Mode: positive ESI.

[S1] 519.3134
519.3121 999 C24H48NaO10+ (precursor)
89.0602 101 C4H9O2+
125.0962 80
133.0859 64
107.0858 53 C8H11+
95.0859 42 C7H11+
97.1015 39 C7H13+
81.0704 37 C6H9+
83.0869 33
109.1015 33 C8H13+
87.0446 33 C4H7O2+
123.0805 33
121.1015 32 C9H13+
93.0713 32
Result: Ion C24H48NaO10+, likely [M+Na]+ of C24H48O10; structure open. Another ion of the same compound would help confirm this. (p = 0.78). RT = 277 s

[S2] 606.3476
227.1274 999 C12H19O4+
401.2163 507 C20H33O8+
189.1119 490 C9H17O4+
125.0961 468
213.1118 464 C11H17O4+
383.2057 382 C20H31O7+
97.1015 278 C7H13+
415.2319 259 C21H35O8+
83.0860 251 C6H11+
553.2997 228 C29H45O10+ (loss of 2 H2O + NH3)
397.2215 210 C21H33O7+
571.3104 200 C29H47O11+ (loss of H2O + NH3)
175.0963 198 C8H15O4+
171.1013 172 C9H15O3+
Result: Best ion formula, uncertain: C29H52NO12+. RT = 285 s

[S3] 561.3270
125.0961 999
189.1118 942 C9H17O4+
227.1273 899 C12H19O4+
97.1015 673 C7H13+
83.0860 621 C6H11+
175.0962 538 C8H15O4+
213.1118 484 C11H17O4+
373.2214 387 C19H33O7+
355.2108 369 C19H31O6+
111.0806 346 C7H11O+
245.1378 327 C12H21O5+
525.3047 298 C28H45O9+ (loss of 2 H2O)
401.2161 278 C20H33O8+
387.2371 274 C20H35O7+
Result: Best ion formula, uncertain: C28H49O11+. RT = 279 s

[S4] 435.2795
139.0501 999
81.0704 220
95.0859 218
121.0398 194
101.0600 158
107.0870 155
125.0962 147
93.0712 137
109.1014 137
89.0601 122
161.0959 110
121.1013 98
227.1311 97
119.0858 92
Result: Fragments with one fitting formula: 139.0501 C6H7N2O2+, 121.1013 C9H13+, 119.0858 C9H11+, 109.1014 C8H13+, 101.0600 C5H9O2+, 95.0859 C7H11+, 89.0601 C4H9O2+, 81.0704 C6H9+. RT = 282 s

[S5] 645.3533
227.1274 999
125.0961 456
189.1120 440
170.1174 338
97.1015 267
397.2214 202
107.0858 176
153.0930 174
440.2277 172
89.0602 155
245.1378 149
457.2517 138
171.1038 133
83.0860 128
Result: Fragments with one fitting formula: 107.0858 C8H11+, 97.1015 C7H13+, 89.0602 C4H9O2+, 83.0860 C6H11+. RT = 286 s

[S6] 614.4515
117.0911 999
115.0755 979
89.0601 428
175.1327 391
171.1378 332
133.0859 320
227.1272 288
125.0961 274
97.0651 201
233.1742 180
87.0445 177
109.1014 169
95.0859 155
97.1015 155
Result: Fragments with one fitting formula: 117.0911 C6H13O2+, 115.0755 C6H11O2+, 109.1014 C8H13+, 97.1015 C7H13+, 97.0651 C6H9O+, 95.0859 C7H11+, 89.0601 C4H9O2+, 87.0445 C4H7O2+. RT = 280 s

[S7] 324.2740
195.1225 999 C8H19O5+
89.0601 954 C4H9O2+
133.0859 539
307.2474 216 C16H35O5+ (loss of NH3)
196.1258 111
177.1120 108 C8H17O4+
151.0964 93 C6H15O4+
107.0705 92 C4H11O3+
308.2508 50
90.0635 49
95.0859 43 C7H11+
Result: Tentatively CCCCCCCCOCCOCCOCCOCCO (C16H34O5, [M+NH4]+). Class: Organooxygen compounds. (p = 0.63). RT = 287 s.
Possible structures for C16H34O5 [M+NH4]+ (probability): CCCCCCCCOCCOCCOCCOCCO 0.63; other 0.37

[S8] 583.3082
583.3090 999 C28H48NaO11+ (precursor)
395.2035 137 C19H32NaO7+
409.2188 77 C20H34NaO7+
227.1272 76 C12H19O4+
125.0961 75
211.0937 69 C9H16NaO4+
423.1977 59
89.0601 54 C4H9O2+
97.1015 50 C7H13+
189.1119 48 C9H17O4+
197.0783 43 C8H14NaO4+
83.0860 41 C6H11+
183.0993 40 C8H16NaO3+
396.2072 38
Result: Best ion formula, uncertain: C28H48NaO11+. (p = 0.57). RT = 279 s

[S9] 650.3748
227.1274 999 C12H19O4+
189.1119 625 C9H17O4+
125.0962 476
97.1016 316 C7H13+
445.2432 301 C22H37O9+
89.0601 237 C4H9O2+
415.2326 215 C21H35O8+
397.2213 212 C21H33O7+
427.2320 211 C22H35O8+
109.1014 192 C8H13+
245.1420 168 C15H19NO2+•
228.1348 164
171.1015 160 C9H15O3+
107.0857 155 C8H11+
Result: Best ion formula, uncertain: C31H56NO13+. RT = 284 s

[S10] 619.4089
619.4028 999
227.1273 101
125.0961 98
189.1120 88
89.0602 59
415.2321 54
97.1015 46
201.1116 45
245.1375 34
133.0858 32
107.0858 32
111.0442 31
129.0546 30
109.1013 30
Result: Fragments with one fitting formula: 129.0546 C6H9O3+, 111.0442 C6H7O2+, 109.1013 C8H13+, 107.0858 C8H11+, 97.1015 C7H13+, 89.0602 C4H9O2+. RT = 281 s

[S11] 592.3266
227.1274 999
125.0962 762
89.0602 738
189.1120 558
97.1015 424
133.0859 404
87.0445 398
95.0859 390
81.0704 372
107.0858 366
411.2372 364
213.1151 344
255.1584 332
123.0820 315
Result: Ranked ion formulas (unconfirmed): C35H46NO7+ (score 0.60, explains 92%). Assuming C35H46NO7+: main product ions: 411.2372 C22H35O7+, 255.1584 C14H23O4+, 227.1274 C12H19O4+, 189.1120 C9H17O4+, 107.0858 C8H11+, 97.1015 C7H13+, 95.0859 C7H11+, 87.0445 C4H7O2+, 81.0704 C6H9+. RT = 281 s

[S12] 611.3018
611.3025 999 C29H48NaO12+ (precursor)
423.1980 209 C20H32NaO8+
211.0938 180 C9H16NaO4+
437.2138 107 C21H34NaO8+
197.0781 92 C8H14NaO4+
227.1274 90 C12H19O4+
125.0961 60
424.2014 53
213.1119 46 C11H17O4+
189.1119 38 C9H17O4+
97.1015 34 C7H13+
438.2172 32
83.0860 26 C6H11+
111.0806 20 C7H11O+
Result: Best ion formula, uncertain: C29H48NaO12+. RT = 286 s

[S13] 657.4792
117.0911 999 C6H13O2+
175.1327 325 C9H19O3+
227.1274 275 C12H19O4+
115.0755 162 C6H11O2+
125.0961 140
189.1119 108 C9H17O4+
447.3462 99
89.0601 85 C4H9O2+
163.1115 85 C11H15O+
233.1741 83 C12H25O4+
97.1015 70 C7H13+
99.0808 70 C6H11O+
118.0945 64
133.0858 63
Result: Best ion formula, uncertain: C33H69O12+. Another ion of the same compound would help confirm this. (p = 0.72). RT = 287 s

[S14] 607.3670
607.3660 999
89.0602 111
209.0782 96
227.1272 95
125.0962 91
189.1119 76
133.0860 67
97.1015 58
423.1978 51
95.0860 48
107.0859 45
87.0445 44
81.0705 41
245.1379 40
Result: Fragments with one fitting formula: 107.0859 C8H11+, 97.1015 C7H13+, 95.0860 C7H11+, 89.0602 C4H9O2+, 87.0445 C4H7O2+, 81.0705 C6H9+. RT = 277 s

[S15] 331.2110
115.0392 999 C5H7O3+
87.0445 694 C4H7O2+
181.1585 548 C12H21O+
163.1479 468 C12H19+
199.1690 210 C12H23O2+
81.0704 200 C6H9+
97.1016 136 C7H13+
95.0859 134 C7H11+
83.0860 133 C6H11+
107.0858 131 C8H11+
98.9845 123
121.1012 120 C9H13+
133.0495 112 C5H9O4+
125.0961 93
Result: Ion C17H31O6+, likely [M+H]+ of C17H30O6; structure open. (p = 0.81). RT = 284 s

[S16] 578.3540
227.1273 999 C12H19O4+
189.1118 919 C9H17O4+
125.0961 901
97.1015 541 C7H13+
175.0963 537 C8H15O4+
373.2213 525 C19H33O7+
83.0860 511 C6H11+
213.1117 502 C11H17O4+
355.2108 486 C19H31O6+
245.1377 395 C12H21O5+
525.3048 378 C28H45O9+ (loss of 2 H2O + NH3)
401.2162 356 C20H33O8+
543.3156 338 C28H47O10+ (loss of H2O + NH3)
111.0806 332 C7H11O+
Result: Best ion formula, uncertain: C28H52NO11+. RT = 279 s

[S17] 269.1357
269.1355 999 C12H22NaO5+ (precursor)
81.0704 189 C6H9+
95.0859 169 C7H11+
109.1014 143 C8H13+
93.0703 121 C7H9+
251.2004 117
107.0870 110
121.1027 110
135.1167 87 C10H15+
127.1118 85 C8H15O+
83.0860 80 C6H11+
153.0908 72 C9H13O2+
149.1323 67 C11H17+
97.1016 65 C7H13+
Result: Best ion formula, uncertain: C12H22NaO5+. (p = 0.56). RT = 276 s

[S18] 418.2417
201.1119 999 C10H17O4+
129.0546 572 C6H9O3+
111.0443 408 C6H7O2+
401.2164 325 C20H33O8+ (loss of NH3)
147.0650 321 C6H11O4+
183.1014 258 C10H15O3+
101.0600 189 C5H9O2+
202.1152 137
329.1590 121 C16H25O7+ (loss of C4H11NO)
402.2200 92
255.1586 60 C14H23O4+
109.1014 58 C8H13+
355.2262 56
229.1428 51
Result: Best ion formula, uncertain: C20H36NO8+. This scan alone may not settle the call. (p = 0.86). RT = 287 s

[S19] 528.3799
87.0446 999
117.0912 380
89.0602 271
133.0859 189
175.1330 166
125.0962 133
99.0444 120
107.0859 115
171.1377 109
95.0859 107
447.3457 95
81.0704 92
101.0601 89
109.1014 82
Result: Fragments with one fitting formula: 117.0912 C6H13O2+, 109.1014 C8H13+, 107.0859 C8H11+, 101.0601 C5H9O2+, 99.0444 C5H7O2+, 95.0859 C7H11+, 89.0602 C4H9O2+, 87.0446 C4H7O2+, 81.0704 C6H9+. RT = 277 s

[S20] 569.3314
569.3302 999 C28H50NaO10+ (precursor)
101.0600 596 C5H9O2+
409.2189 187 C20H34NaO7+
125.0961 157
381.2246 149 C19H34NaO6+
89.0601 138 C4H9O2+
227.1272 114 C12H19O4+
97.1015 107 C7H13+
189.1119 82 C9H17O4+
133.0859 81
107.0857 73 C8H11+
87.0445 73 C4H7O2+
211.0940 72 C9H16NaO4+
109.1013 69 C8H13+
Result: Best ion formula, uncertain: C28H50NaO10+. RT = 283 s

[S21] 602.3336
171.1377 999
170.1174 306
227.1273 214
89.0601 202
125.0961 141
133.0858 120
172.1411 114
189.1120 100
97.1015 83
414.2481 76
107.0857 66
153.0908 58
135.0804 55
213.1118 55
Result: Fragments with one fitting formula: 107.0857 C8H11+, 97.1015 C7H13+, 89.0601 C4H9O2+. Ranked ion formulas (unconfirmed): C33H48NO9+ (score 0.19, explains 92%). RT = 277 s

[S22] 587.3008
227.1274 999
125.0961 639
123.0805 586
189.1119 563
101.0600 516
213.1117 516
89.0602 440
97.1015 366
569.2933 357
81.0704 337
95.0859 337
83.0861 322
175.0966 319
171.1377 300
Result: Losses from the precursor: H2O to 569.2933. Fragments with one fitting formula: 101.0600 C5H9O2+, 97.1015 C7H13+, 95.0859 C7H11+, 89.0602 C4H9O2+, 83.0861 C6H11+, 81.0704 C6H9+. RT = 279 s

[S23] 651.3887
651.3928 999 C30H60NaO13+ (precursor)
89.0602 109 C4H9O2+
227.1311 72
133.0858 65
125.0962 59
189.1122 53 C9H17O4+
87.0446 41 C4H7O2+
97.1016 38 C7H13+
107.0871 38
95.0860 36 C7H11+
123.0820 33
109.1014 29 C8H13+
83.0860 29 C6H11+
184.0733 28 C9H12O4+•
Result: Tentatively CCCCCCCC(=O)OCCOCCOCCOCCOCCOCCOCCOCCOCCOCCOCCO (C30H60O13, [M+Na]+). Another ion of the same compound would help confirm this. (p = 0.57). RT = 278 s

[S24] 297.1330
133.0647 999 C9H9O+
134.0680 121
95.0859 53 C7H11+
111.0442 44 C6H7O2+
Result: Ion C15H21O6+, likely [M+H]+ of C15H20O6; structure open. (p = 0.90). RT = 279 s

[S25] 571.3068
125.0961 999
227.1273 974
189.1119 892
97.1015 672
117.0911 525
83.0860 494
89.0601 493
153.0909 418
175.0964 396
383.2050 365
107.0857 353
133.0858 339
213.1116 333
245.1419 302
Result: Ranked ion formulas (unconfirmed): C24H47N2O13+ (score 0.57, explains 95%). Assuming C24H47N2O13+: main product ions: 227.1273 C12H19O4+, 213.1116 C11H17O4+, 189.1119 C9H17O4+, 175.0964 C8H15O4+, 153.0909 C9H13O2+, 117.0911 C6H13O2+, 107.0857 C8H11+, 97.1015 C7H13+, 89.0601 C4H9O2+, 83.0860 C6H11+. RT = 287 s

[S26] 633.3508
227.1274 999 C12H19O4+
189.1120 679 C9H17O4+
125.0962 659
97.1015 384 C7H13+
89.0601 330 C4H9O2+
109.1014 224 C8H13+
445.2432 195 C22H37O9+
427.2315 184 C22H35O8+
83.0869 184
397.2209 183
133.0859 181
245.1381 179 C12H21O5+
415.2323 172 C21H35O8+
173.1172 162 C9H17O3+
Result: Best ion formula, uncertain: C31H53O13+. Another ion of the same compound would help confirm this. (p = 0.63). RT = 284 s

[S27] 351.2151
351.2136 999 C18H32NaO5+ (precursor)
95.0859 148 C7H11+
81.0704 144 C6H9+
107.0858 142 C8H11+
93.0702 129 C7H9+
109.1013 107 C8H13+
119.0856 103 C9H11+
333.2193 98
121.1012 92 C9H13+
101.0601 79 C5H9O2+
111.0808 78 C7H11O+
147.1186 77
133.1028 77
99.0809 73 C6H11O+
Result: Best ion formula, uncertain: C18H32NaO5+. (p = 0.58). RT = 282 s

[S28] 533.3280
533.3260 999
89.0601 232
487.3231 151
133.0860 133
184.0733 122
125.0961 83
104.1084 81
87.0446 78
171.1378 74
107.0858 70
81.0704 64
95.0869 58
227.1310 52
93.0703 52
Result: Losses from the precursor: CH2O2 to 487.3231. Fragments with one fitting formula: 107.0858 C8H11+, 93.0703 C7H9+, 89.0601 C4H9O2+, 87.0446 C4H7O2+, 81.0704 C6H9+. RT = 278 s

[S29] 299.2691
240.2318 999 C15H30NO+ (loss of C2H5NO)
99.0920 891 C5H11N2+
299.2688 675 C17H35N2O2+ (precursor)
101.0600 296 C5H9O2+
111.0442 289 C6H7O2+
129.0546 288
117.1023 266 C5H13N2O+
86.0605 239 C4H8NO+
95.0859 231 C7H11+
97.1015 192 C7H13+
81.0704 183 C6H9+
147.0650 158
83.0860 150 C6H11+
125.0961 100
Result: Best ion formula, uncertain: C17H35N2O2+. This scan alone may not settle the call. (p = 0.74). RT = 282 s

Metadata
Source given for the study: environmental samples
MS platform: Q Exactive
This injection: setting: roommates apartment; extract: 50% ethanol swab; material: surface swab
Project: MS Human Habitat Group 4
Keywords: Room, floor, furniture, environment
Repository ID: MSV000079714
